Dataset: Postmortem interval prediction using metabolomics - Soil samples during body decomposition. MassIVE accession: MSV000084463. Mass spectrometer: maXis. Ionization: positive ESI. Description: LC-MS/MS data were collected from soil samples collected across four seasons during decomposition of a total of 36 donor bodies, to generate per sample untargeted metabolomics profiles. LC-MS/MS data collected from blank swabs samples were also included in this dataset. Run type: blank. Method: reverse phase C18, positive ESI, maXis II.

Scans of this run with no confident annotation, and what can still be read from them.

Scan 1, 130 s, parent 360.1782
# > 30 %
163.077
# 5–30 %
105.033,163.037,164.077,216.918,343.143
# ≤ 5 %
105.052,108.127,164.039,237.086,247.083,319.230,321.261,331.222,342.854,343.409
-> Tentatively Di(propylene glycol) dibenzoate, CC(COCC(C)OC(=O)c1ccccc1)OC(=O)c1ccccc1 or a related isomer (C20H22O5, [M+NH4]+). Class: Benzene and substituted derivatives. A better scan would help confirm this.
Chance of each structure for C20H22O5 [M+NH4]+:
  Di(propylene glycol) dibenzoate, CC(COCC(C)OC(=O)c1ccccc1)OC(=O)c1ccccc1 0.42
  2-(2-benzoyloxypropoxy)propyl benzoate, CC(COC(=O)c1ccccc1)OCC(C)OC(=O)c1ccccc1 0.14
  2-(1-benzoyloxypropan-2-yloxy)propyl benzoate, CC(COC(=O)c1ccccc1)OC(C)COC(=O)c1ccccc1 0.09
  3-(3-benzoyloxypropoxy)propyl benzoate, O=C(OCCCOCCCOC(=O)c1ccccc1)c1ccccc1 0.07
  not listed 0.28
Peak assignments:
  105.033 = C7H5O+
  163.077 = C10H11O2+

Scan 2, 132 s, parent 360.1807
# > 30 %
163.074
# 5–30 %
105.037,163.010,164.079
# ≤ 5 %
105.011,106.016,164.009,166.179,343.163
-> Likely Di(propylene glycol) dibenzoate, CC(COCC(C)OC(=O)c1ccccc1)OC(=O)c1ccccc1 or a close isomer (C20H22O5, [M+NH4]+). Class: Benzene and substituted derivatives. A better scan would help confirm this.
Chance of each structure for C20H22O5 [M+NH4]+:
  Di(propylene glycol) dibenzoate, CC(COCC(C)OC(=O)c1ccccc1)OC(=O)c1ccccc1 0.46
  2-(2-benzoyloxypropoxy)propyl benzoate, CC(COC(=O)c1ccccc1)OCC(C)OC(=O)c1ccccc1 0.19
  2-(1-benzoyloxypropan-2-yloxy)propyl benzoate, CC(COC(=O)c1ccccc1)OC(C)COC(=O)c1ccccc1 0.09
  3-(3-benzoyloxypropoxy)propyl benzoate, O=C(OCCCOCCCOC(=O)c1ccccc1)c1ccccc1 0.08
  not listed 0.18
Peak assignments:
  163.074 = C10H11O2+

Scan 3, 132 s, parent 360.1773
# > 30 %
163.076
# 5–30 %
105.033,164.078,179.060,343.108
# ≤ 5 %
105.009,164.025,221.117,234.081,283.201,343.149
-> Tentatively Di(propylene glycol) dibenzoate, CC(COCC(C)OC(=O)c1ccccc1)OC(=O)c1ccccc1 or a related isomer (C20H22O5, [M+NH4]+). A better scan would help confirm this.
Chance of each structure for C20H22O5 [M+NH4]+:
  Di(propylene glycol) dibenzoate, CC(COCC(C)OC(=O)c1ccccc1)OC(=O)c1ccccc1 0.26
  2-(2-benzoyloxypropoxy)propyl benzoate, CC(COC(=O)c1ccccc1)OCC(C)OC(=O)c1ccccc1 0.09
  2-(1-benzoyloxypropan-2-yloxy)propyl benzoate, CC(COC(=O)c1ccccc1)OC(C)COC(=O)c1ccccc1 0.08
  3-(3-benzoyloxypropoxy)propyl benzoate, O=C(OCCCOCCCOC(=O)c1ccccc1)c1ccccc1 0.06
  not listed 0.51
Peak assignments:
  105.033 = C7H5O+
  163.076 = C10H11O2+

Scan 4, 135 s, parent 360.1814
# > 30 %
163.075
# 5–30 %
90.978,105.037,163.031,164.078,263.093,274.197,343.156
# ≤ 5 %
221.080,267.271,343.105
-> Likely Di(propylene glycol) dibenzoate, CC(COCC(C)OC(=O)c1ccccc1)OC(=O)c1ccccc1 or a close isomer (C20H22O5, [M+NH4]+). A better scan would help confirm this.
Chance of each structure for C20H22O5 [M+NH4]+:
  Di(propylene glycol) dibenzoate, CC(COCC(C)OC(=O)c1ccccc1)OC(=O)c1ccccc1 0.46
  2-(2-benzoyloxypropoxy)propyl benzoate, CC(COC(=O)c1ccccc1)OCC(C)OC(=O)c1ccccc1 0.19
  2-(1-benzoyloxypropan-2-yloxy)propyl benzoate, CC(COC(=O)c1ccccc1)OC(C)COC(=O)c1ccccc1 0.09
  3-(3-benzoyloxypropoxy)propyl benzoate, O=C(OCCCOCCCOC(=O)c1ccccc1)c1ccccc1 0.08
  not listed 0.18
Peak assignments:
  163.075 = C10H11O2+
  343.156 = C20H23O5+ (loss of NH3)

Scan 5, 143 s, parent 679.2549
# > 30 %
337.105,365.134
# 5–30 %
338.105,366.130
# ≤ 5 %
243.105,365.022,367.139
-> Tentative formulas, best first: C33H43O15+ 0.39.

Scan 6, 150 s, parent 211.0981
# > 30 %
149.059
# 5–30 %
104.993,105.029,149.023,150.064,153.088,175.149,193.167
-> [M+H]+ of C11H14O4, probably 2-(2-Hydroxyethoxy)ethyl benzoate, O=C(OCCOCCO)c1ccccc1. Class: Benzene and substituted derivatives. A better scan would help confirm this.
Chance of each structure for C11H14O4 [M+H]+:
  2-(2-Hydroxyethoxy)ethyl benzoate, O=C(OCCOCCO)c1ccccc1 0.71
  not listed 0.29
Peak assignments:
  149.023 = C8H5O3+ (loss of C3H10O)
  149.059 = C9H9O2+ (loss of C2H6O2)

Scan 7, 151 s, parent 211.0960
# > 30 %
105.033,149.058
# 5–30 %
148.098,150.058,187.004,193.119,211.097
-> [M+H]+ of C11H14O4, probably 2-(2-Hydroxyethoxy)ethyl benzoate, O=C(OCCOCCO)c1ccccc1. Class: Benzene and substituted derivatives.
Chance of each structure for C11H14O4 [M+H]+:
  2-(2-Hydroxyethoxy)ethyl benzoate, O=C(OCCOCCO)c1ccccc1 0.74
  not listed 0.26
Peak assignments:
  105.033 = C7H5O+ benzoyl
  149.058 = C9H9O2+ (loss of C2H6O2)
  211.097 = precursor

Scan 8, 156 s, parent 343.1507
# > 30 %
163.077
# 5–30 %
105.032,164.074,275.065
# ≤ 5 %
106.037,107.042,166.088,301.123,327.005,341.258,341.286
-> [M+H]+ of C20H22O5; best candidate, uncertain: Di(propylene glycol) dibenzoate, CC(COCC(C)OC(=O)c1ccccc1)OC(=O)c1ccccc1. A better scan would help confirm this.
Chance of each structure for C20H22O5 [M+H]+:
  Di(propylene glycol) dibenzoate, CC(COCC(C)OC(=O)c1ccccc1)OC(=O)c1ccccc1 0.56
  2-(2-benzoyloxypropoxy)propyl benzoate, CC(COC(=O)c1ccccc1)OCC(C)OC(=O)c1ccccc1 0.04
  not listed 0.40
Peak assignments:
  105.032 = C7H5O+
  163.077 = C10H11O2+
